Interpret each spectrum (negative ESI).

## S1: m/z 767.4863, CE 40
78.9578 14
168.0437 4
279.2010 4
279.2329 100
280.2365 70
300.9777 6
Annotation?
Ion formula C42H72O10P-; adduct and structure open. The spectrum may be mixed. Elutes at 8.9 min.

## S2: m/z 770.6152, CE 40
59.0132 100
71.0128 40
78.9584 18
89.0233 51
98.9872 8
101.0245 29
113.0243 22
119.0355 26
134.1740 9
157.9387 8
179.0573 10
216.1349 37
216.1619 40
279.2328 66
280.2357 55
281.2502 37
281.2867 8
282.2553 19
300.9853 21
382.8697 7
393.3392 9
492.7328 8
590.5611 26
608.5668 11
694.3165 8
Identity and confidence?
Likely the lipid HexCer 38:1;O3 (C44H85NO9, [M-H]-). (p = 0.76). Elutes at 8.9 min.
Peaks: 59.0132: C2H3O2-; 71.0128: C3H3O2-; 89.0233: C3H5O3-; 101.0245: C4H5O3-; 113.0243: C5H5O3-; 179.0573: C9H9NO3-•

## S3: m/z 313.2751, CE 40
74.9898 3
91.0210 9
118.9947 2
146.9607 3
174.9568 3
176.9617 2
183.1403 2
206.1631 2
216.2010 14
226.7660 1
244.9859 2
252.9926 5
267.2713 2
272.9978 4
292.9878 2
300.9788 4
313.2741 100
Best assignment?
Ion formula probably C19H37O3-. Elutes at 8.9 min.

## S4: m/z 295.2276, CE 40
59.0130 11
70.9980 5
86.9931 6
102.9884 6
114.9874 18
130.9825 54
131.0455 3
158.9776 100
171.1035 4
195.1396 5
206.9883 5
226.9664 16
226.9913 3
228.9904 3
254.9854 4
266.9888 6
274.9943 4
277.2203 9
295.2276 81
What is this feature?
Ion formula probably C18H31O3-. Much of the strong signal is not assigned to this ion. The spectrum may be mixed. Elutes at 8.9 min.

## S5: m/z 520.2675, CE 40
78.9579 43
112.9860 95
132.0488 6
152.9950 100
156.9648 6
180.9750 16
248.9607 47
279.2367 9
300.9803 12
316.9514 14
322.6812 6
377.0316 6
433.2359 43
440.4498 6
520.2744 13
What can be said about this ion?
C24H43NO9P-; most likely C24H44NO9P as [M-H]-. No structure assigned. The spectrum may be mixed. Elutes at 8.9 min.

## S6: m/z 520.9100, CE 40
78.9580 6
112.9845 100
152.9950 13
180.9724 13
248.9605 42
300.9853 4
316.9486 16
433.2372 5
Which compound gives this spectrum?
Reads as inorganic or metal-containing ion. (p = 0.80). Elutes at 8.9 min.

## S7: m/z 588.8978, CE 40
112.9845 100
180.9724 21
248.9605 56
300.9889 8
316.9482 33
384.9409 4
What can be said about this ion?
Reads as inorganic or metal-containing ion. (p = 0.80). Elutes at 8.9 min.

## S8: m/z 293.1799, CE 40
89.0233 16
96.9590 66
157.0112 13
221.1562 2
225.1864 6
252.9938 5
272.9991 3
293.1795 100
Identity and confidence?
Formula candidates: C14H29O4S-, score 0.38. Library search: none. The spectrum may be mixed. Elutes at 8.9 min.

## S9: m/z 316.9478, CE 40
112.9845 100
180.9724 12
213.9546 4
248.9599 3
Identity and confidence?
Reads as salt cluster ion (C5HO6F6Na2-). (p = 0.95). Elutes at 8.9 min.

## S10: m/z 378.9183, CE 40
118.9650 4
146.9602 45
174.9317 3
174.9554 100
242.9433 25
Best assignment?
Reads as inorganic or metal-containing ion. (p = 0.80). Elutes at 8.9 min.

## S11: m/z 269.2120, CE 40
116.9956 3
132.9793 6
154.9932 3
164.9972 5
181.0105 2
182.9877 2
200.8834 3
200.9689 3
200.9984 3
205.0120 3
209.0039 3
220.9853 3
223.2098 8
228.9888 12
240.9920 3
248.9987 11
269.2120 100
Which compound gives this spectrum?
Ion formula probably C16H29O3-. A better scan would help confirm this. Elutes at 8.9 min.

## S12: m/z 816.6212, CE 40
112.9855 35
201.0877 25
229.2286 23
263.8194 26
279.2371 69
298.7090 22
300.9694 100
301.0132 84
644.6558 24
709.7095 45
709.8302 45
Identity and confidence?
Ion formula probably C45H86NO11-. This ion alone may not settle the call. Much of the strong signal is not assigned to this ion. The spectrum may be mixed. Elutes at 8.9 min.

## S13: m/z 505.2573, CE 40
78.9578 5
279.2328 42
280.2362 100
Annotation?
Ion formula C24H42O9P-; adduct and structure open. A better scan would help confirm this. The spectrum may be mixed. Elutes at 8.9 min.

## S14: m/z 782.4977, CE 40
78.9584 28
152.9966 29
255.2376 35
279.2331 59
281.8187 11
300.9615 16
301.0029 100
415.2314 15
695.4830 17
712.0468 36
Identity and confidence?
Ion formula probably C42H73NO10P-. (p = 0.79). Elutes at 8.9 min.
Peaks: 78.9584: O3P-

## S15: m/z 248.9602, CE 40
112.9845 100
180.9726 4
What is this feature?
Reads as salt cluster ion (C4O4F6Na-). (p = 0.97). Elutes at 9.0 min.

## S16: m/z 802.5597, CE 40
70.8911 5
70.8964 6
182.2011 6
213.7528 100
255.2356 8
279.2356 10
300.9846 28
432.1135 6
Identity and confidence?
Ion formula probably C43H81NO10P-. Much of the strong signal is not assigned to this ion. Elutes at 9.0 min.

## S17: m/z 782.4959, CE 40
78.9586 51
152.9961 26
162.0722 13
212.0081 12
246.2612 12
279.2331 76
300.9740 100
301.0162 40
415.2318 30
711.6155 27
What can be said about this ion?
Ion formula probably C42H73NO10P-. Elutes at 9.0 min.

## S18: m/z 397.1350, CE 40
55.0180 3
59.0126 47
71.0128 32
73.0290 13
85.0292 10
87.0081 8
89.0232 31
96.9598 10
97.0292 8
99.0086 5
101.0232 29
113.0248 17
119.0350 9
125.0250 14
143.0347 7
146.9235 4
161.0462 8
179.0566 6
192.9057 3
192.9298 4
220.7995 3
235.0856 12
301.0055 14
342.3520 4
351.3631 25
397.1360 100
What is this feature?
Losses from the precursor: C12H20O10 to 73.0290. No confident formula. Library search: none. Elutes at 9.0 min.

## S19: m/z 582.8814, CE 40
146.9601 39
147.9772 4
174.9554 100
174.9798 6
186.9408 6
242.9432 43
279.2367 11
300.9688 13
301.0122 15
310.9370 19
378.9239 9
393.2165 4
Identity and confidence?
Reads as inorganic or metal-containing ion. (p = 0.80). Elutes at 9.0 min.

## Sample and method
Organism: Triticum aestivum
Instrument: Thermo Q Exactive HF-X Orbitrap
Strain: Zhoumai 22
Material: grain
Method: negative polarity, C18
Extract: 80% methanol
Run details: sample source: wheat grains; cultivar: ZM22
Dataset: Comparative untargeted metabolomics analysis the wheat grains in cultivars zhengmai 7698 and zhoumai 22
